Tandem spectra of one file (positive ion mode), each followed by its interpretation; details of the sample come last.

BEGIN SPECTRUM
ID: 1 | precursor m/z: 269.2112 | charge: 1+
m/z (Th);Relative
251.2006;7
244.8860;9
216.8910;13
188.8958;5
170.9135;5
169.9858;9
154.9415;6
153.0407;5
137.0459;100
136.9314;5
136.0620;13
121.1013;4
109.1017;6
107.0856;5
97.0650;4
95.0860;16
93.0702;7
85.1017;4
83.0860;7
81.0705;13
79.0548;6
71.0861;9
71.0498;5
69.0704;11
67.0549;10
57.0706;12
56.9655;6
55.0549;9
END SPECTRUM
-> Composition C16H29O3+; not identified further. Much of the strong signal is not assigned to this ion. Observed at 1.3 min.

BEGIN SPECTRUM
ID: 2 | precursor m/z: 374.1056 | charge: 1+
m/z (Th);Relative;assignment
374.1059;100;C13H21NNaO10+ precursor
357.0985;7;
356.0949;67;C13H19NNaO9+ (loss of H2O)
321.0137;6;
314.0829;10;
296.0722;9;
196.0601;5;C9H10NO4+
136.0615;8;C4H10NO4+
129.1022;9;
111.8963;6;
110.0711;5;
104.1077;8;C5H14NO+
91.9948;6;
86.0969;14;C5H12N+
84.0815;58;C5H10N+
84.0448;22;C4H6NO+
81.0341;11;C5H5O+
70.0658;47;C4H8N+
67.0547;8;C5H7+
67.0510;5;
60.0564;39;
END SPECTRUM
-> Tentatively CC(=O)NC1C(O)CC(O)(C(=O)O)OC1C(O)C(CO)OC(C)=O or a related isomer (C13H21NO10, [M+Na]+). This scan alone may not settle the call. Observed at 1.3 min.
Chance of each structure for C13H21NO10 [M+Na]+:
N-Acetyl-9-O-acetylneuraminic acid, CC(=O)NC1C(O)CC(O)(C(=O)O)OC1C(O)C(O)COC(C)=O 30%
7-O-Acetyl-N-acetylneuraminic acid, CC(=O)NC1C(O)CC(O)(C(=O)O)OC1C(OC(C)=O)C(O)CO 10%
CC(=O)NC1C(OC(C)=O)CC(O)(C(=O)O)OC1C(O)C(O)CO 5%
CC(=O)NC1C(O)CC(O)(C(=O)O)OC1C(O)C(CO)OC(C)=O 5%
something else 50%

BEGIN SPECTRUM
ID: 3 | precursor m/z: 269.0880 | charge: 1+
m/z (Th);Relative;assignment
267.1096;7;
251.2007;8;
244.8854;10;
216.8910;12;
170.9139;5;
169.9859;7;
154.9416;5;
153.0407;29;C5H5N4O2+
137.0458;100;C5H5N4O+ from *n1cnc2c(=O)nc[nH]c21
136.9313;5;
136.0618;16;C4H10NO4+
121.1015;5;
110.0351;7;C4H4N3O+
109.1015;6;C8H13+
107.0858;5;C8H11+
97.0654;8;C6H9O+
95.0861;14;C7H11+
93.0705;9;C7H9+
83.0860;7;C6H11+
81.0704;15;C6H9+
79.0548;7;C6H7+
71.0862;8;
70.0658;5;C4H8N+
69.0705;13;C5H9+
67.0549;10;C5H7+
57.0708;11;C4H9+
56.9656;6;
55.0549;9;C4H7+
END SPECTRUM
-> Likely Inosine, O=c1nc[nH]c2c1ncn2C1OC(CO)C(O)C1O (C10H12N4O5, [M+H]+). Observed at 1.3 min.
Chance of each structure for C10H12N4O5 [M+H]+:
Inosine, O=c1nc[nH]c2c1ncn2C1OC(CO)C(O)C1O 72%
Allopurinol riboside, OCC1OC(n2ncc3c(O)ncnc32)C(O)C1O 6%
something else 22%

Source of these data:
Source: Mus musculus
MS platform: Q Exactive
Sample metadata: method: C8 column, positive mode, Q Exactive; latitude and longitude as deposited: 35.19 N, 97.44 W; material: heart slices; extract: methanol-water (1:1)
Dataset: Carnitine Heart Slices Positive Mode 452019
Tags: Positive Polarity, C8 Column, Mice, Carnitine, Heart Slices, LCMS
